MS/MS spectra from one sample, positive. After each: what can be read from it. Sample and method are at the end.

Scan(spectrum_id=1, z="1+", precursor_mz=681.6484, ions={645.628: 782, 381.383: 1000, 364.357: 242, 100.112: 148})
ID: [M+H]+ of C42H84N2O4; a weak lead is CCCCCCC(O)CCCCCCCCCCC(=O)NCCCCCCNC(=O)CCCCCCCCCCC(O)CCCCCC or something close to it. Estimated probability 0.59. Eluted at 1960 s.
Chance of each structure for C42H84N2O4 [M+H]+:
- 59% CCCCCCC(O)CCCCCCCCCCC(=O)NCCCCCCNC(=O)CCCCCCCCCCC(O)CCCCCC
- 41% none of these
Annotated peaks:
- m/z 100.112 C6H14N+
- m/z 364.357 C24H46NO+
- m/z 381.383 C24H49N2O+
- m/z 645.628 C42H81N2O2+ loss of 2 H2O

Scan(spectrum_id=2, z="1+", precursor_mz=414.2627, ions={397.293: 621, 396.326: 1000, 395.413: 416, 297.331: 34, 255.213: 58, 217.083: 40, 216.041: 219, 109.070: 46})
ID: The ion is C25H36NO4+. This scan alone may not settle the call. Much of the strong signal is not assigned to this ion. Eluted at 1977 s.

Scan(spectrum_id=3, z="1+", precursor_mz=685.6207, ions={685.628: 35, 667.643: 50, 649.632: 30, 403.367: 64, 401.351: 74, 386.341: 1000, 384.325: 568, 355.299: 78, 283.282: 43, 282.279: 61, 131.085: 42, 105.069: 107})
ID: Ion formula probably C44H81N2O3+. Estimated probability 0.67. Eluted at 1985 s.
Chance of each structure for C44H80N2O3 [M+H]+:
- 15% CCCCCCCCCCCCCCCCCC(=O)NCc1cccc(CNC(=O)CCCCCCCCCCC(O)CCCCCC)c1
- 4% CCCCCCCCCCCCCCCCCC(=O)NCc1ccc(CNC(=O)CCCCCCCCCCC(O)CCCCCC)cc1 (in silico)
- 81% none of these
Annotated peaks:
- m/z 105.069 C8H9+
- m/z 131.085 C10H11+
- m/z 282.279 C18H36NO+
- m/z 355.299 C25H39O+
- m/z 384.325 C26H42NO+
- m/z 386.341 C26H44NO+
- m/z 401.351 C26H45N2O+
- m/z 403.367 C26H47N2O+
- m/z 685.628 C44H81N2O3+ (precursor)

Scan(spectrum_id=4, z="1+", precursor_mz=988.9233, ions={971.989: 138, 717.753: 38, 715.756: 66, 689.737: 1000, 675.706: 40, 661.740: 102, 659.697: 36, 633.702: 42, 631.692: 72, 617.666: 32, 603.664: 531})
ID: Ion formula probably C63H122NO6+. Estimated probability 0.76. Eluted at 1883 s.

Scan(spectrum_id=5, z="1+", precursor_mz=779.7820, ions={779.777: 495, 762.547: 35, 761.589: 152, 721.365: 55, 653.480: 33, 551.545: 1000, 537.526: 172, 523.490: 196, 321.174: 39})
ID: Ion formula probably C51H103O4+. This scan alone may not settle the call. Eluted at 1843 s.

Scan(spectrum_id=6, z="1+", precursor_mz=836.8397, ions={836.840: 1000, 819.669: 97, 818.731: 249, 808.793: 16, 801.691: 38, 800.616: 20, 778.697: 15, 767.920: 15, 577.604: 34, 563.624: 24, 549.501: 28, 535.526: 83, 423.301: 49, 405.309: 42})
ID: Ion formula probably C54H110NO4+. This scan alone may not settle the call. Eluted at 1859 s.

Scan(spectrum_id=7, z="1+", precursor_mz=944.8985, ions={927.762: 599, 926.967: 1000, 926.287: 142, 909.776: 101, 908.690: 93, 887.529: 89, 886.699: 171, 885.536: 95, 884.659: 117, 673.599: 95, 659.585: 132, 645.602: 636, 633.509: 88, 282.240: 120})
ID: Ion formula probably C61H118NO5+. This scan alone may not settle the call. Eluted at 1889 s.

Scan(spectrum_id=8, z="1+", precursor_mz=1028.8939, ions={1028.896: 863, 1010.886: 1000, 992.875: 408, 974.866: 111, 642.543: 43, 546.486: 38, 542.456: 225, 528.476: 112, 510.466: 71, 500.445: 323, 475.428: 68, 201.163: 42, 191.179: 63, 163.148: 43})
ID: Neutral losses: H2O to 1010.886, 2 H2O to 992.875, 3 H2O to 974.866. Formula: undetermined. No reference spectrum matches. Eluted at 1853 s.

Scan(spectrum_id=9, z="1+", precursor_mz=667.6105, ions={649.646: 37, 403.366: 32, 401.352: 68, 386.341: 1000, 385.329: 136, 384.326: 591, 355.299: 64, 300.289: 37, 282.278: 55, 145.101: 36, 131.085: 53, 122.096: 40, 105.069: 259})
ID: C44H79N2O2+; most likely C44H78N2O2 as [M+H]+. No structure assigned. Estimated probability 0.74. Eluted at 1964 s.
Chance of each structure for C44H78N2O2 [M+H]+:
- 11% CCCCCCCCC=CCCCCCCCC(=O)NCc1cccc(CNC(=O)CCCCCCCCCCCCCCCCC)c1 (in silico)
- 6% CCCCCCCCC=CCCCCCCCC(=O)NCc1ccc(CNC(=O)CCCCCCCCCCCCCCCCC)cc1 (in silico)
- 83% none of these
Annotated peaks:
- m/z 105.069 C8H9+
- m/z 131.085 C10H11+
- m/z 282.278 C18H36NO+
- m/z 355.299 C25H39O+
- m/z 384.326 C26H42NO+
- m/z 386.341 C26H44NO+
- m/z 401.352 C26H45N2O+

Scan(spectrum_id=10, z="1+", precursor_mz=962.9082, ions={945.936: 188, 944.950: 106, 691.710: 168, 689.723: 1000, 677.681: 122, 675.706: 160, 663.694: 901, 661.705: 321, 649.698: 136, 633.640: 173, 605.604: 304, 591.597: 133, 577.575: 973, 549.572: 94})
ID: Ion formula probably C61H120NO6+. Eluted at 1884 s.

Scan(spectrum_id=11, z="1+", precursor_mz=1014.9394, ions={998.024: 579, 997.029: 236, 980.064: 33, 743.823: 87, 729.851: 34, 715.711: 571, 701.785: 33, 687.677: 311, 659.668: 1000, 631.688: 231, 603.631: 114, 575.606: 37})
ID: C65H124NO6+; most likely C65H120O6 as [M+NH4]+. No structure assigned. Eluted at 1868 s.

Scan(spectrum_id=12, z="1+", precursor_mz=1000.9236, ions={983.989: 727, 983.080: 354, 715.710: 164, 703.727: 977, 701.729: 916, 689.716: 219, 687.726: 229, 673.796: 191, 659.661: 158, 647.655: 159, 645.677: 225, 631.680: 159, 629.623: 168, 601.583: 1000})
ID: Ion formula probably C64H122NO6+. Eluted at 1863 s.

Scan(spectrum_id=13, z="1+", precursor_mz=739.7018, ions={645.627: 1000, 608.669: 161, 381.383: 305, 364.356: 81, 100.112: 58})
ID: Small ions: 100.112 C6H14N+. Candidate ion formulas, none certain: C49H91N2O2+ 0.43. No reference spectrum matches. Eluted at 1971 s.

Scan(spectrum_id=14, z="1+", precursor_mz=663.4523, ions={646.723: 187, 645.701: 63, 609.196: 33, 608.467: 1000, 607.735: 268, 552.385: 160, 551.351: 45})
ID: The ion is C42H64O4P+. This scan alone may not settle the call. Much of the strong signal is not assigned to this ion. Eluted at 1985 s.

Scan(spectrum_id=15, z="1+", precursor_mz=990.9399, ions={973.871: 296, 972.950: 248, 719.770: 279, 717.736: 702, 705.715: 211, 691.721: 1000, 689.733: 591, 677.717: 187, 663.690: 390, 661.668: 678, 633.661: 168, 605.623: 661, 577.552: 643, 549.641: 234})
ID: Ion formula probably C63H124NO6+. Estimated probability 0.78. Eluted at 1949 s.
Annotated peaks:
- m/z 577.552 C38H73O3+
- m/z 605.623 C41H81O2+
- m/z 677.717 C46H93O2+

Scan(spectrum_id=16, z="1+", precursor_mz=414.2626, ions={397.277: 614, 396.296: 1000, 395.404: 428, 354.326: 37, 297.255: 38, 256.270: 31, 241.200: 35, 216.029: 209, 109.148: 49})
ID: The ion is C25H36NO4+. This scan alone may not settle the call. Much of the strong signal is not assigned to this ion. Eluted at 1954 s.

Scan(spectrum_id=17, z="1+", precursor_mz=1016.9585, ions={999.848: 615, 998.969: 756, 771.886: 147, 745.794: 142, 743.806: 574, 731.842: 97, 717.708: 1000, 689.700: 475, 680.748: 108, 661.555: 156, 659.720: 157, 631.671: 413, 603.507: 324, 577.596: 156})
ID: Ion formula probably C65H126NO6+. This scan alone may not settle the call. Eluted at 1941 s.

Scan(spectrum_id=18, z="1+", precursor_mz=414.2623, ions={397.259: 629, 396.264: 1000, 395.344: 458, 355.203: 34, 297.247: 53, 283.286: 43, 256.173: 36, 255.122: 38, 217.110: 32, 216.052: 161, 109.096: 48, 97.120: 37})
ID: The ion is C25H36NO4+. This scan alone may not settle the call. Eluted at 1866 s.

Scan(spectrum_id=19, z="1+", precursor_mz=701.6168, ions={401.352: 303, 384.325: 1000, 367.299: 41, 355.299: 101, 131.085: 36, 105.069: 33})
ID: [M+H]+ of C44H80N2O4; a weak lead is CCCCCCC(O)CCCCCCCCCCC(=O)NCc1cccc(CNC(=O)CCCCCCCCCCC(O)CCCCCC)c1 or something close to it. Estimated probability 0.53. Eluted at 1881 s.
Chance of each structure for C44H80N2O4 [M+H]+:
- 53% CCCCCCC(O)CCCCCCCCCCC(=O)NCc1cccc(CNC(=O)CCCCCCCCCCC(O)CCCCCC)c1
- 47% none of these
Annotated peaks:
- m/z 355.299 C25H39O+
- m/z 367.299 C26H39O+
- m/z 384.325 C26H42NO+
- m/z 401.352 C26H45N2O+

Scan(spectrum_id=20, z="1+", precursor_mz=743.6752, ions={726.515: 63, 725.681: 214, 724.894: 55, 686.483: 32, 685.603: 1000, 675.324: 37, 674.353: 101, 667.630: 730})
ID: Ion formula probably C49H88N2NaO+. This scan alone may not settle the call. Eluted at 1853 s.

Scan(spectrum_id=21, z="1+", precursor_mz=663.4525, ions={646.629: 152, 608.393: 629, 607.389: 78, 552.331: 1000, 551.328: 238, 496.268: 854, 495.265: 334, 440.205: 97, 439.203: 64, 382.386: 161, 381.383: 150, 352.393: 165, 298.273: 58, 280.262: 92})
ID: The ion is C42H64O4P+. Much of the strong signal is not assigned to this ion. Eluted at 1926 s.

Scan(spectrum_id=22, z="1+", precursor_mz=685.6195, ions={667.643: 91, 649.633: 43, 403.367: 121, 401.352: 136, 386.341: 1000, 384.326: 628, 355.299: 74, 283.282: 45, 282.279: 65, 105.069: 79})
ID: Ion formula probably C44H81N2O3+. Estimated probability 0.67. Eluted at 1938 s.
Chance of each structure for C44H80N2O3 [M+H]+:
- 15% CCCCCCCCCCCCCCCCCC(=O)NCc1cccc(CNC(=O)CCCCCCCCCCC(O)CCCCCC)c1
- 4% CCCCCCCCCCCCCCCCCC(=O)NCc1ccc(CNC(=O)CCCCCCCCCCC(O)CCCCCC)cc1 (in silico)
- 81% none of these
Annotated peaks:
- m/z 105.069 C8H9+
- m/z 282.279 C18H36NO+
- m/z 355.299 C25H39O+
- m/z 384.326 C26H42NO+
- m/z 386.341 C26H44NO+
- m/z 401.352 C26H45N2O+
- m/z 403.367 C26H47N2O+

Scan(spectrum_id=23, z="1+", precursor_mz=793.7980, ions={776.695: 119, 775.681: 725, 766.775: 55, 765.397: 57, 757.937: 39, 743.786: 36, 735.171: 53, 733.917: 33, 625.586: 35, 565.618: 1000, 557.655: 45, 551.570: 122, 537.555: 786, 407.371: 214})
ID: Ion formula probably C52H105O4+. This scan alone may not settle the call. Eluted at 1848 s.

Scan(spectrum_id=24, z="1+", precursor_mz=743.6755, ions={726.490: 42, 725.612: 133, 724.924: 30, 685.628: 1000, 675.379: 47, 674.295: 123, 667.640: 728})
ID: Ion formula probably C49H88N2NaO+. This scan alone may not settle the call. Eluted at 1916 s.

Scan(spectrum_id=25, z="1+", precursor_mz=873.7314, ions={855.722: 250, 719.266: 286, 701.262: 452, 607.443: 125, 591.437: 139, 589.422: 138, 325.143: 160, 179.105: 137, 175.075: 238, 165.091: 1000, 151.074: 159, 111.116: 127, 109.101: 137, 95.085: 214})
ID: Neutral losses: H2O to 855.722. Small ions: 111.116 C8H15+, 109.101 C8H13+, 95.085 C7H11+. Formula: undetermined. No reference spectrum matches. Eluted at 1939 s.

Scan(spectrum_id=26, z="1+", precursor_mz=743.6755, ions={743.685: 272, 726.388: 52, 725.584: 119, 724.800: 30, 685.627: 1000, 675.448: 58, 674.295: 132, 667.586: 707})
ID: Ion formula probably C49H88N2NaO+. This scan alone may not settle the call. Eluted at 1945 s.

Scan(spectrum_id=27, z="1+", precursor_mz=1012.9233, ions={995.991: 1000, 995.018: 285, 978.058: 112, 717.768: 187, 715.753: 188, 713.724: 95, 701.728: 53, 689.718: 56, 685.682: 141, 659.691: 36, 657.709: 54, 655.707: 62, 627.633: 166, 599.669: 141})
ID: Ion formula probably C65H122NO6+. Eluted at 1844 s.

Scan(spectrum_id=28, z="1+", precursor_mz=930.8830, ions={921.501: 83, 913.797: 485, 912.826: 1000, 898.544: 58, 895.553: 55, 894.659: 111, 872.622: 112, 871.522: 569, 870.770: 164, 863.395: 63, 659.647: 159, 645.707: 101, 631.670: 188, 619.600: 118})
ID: Ion formula probably C60H116NO5+. This scan alone may not settle the call. Eluted at 1864 s.

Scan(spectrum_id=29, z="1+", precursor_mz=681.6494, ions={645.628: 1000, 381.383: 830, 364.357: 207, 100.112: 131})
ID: [M+H]+ of C42H84N2O4; a weak lead is CCCCCCC(O)CCCCCCCCCCC(=O)NCCCCCCNC(=O)CCCCCCCCCCC(O)CCCCCC or something close to it. Class: Fatty Acyls. Estimated probability 0.58. Eluted at 1925 s.
Chance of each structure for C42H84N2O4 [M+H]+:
- 58% CCCCCCC(O)CCCCCCCCCCC(=O)NCCCCCCNC(=O)CCCCCCCCCCC(O)CCCCCC
- 42% none of these
Annotated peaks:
- m/z 100.112 C6H14N+
- m/z 364.357 C24H46NO+
- m/z 381.383 C24H49N2O+
- m/z 645.628 C42H81N2O2+ loss of 2 H2O

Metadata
Source given for the study: soil microbial community
Acquired on: LTQ Orbitrap Velos Pro
Material: arid grassland soil
Treatment: dry soil, no rewetting
Time: 0 min after wet-up
Method: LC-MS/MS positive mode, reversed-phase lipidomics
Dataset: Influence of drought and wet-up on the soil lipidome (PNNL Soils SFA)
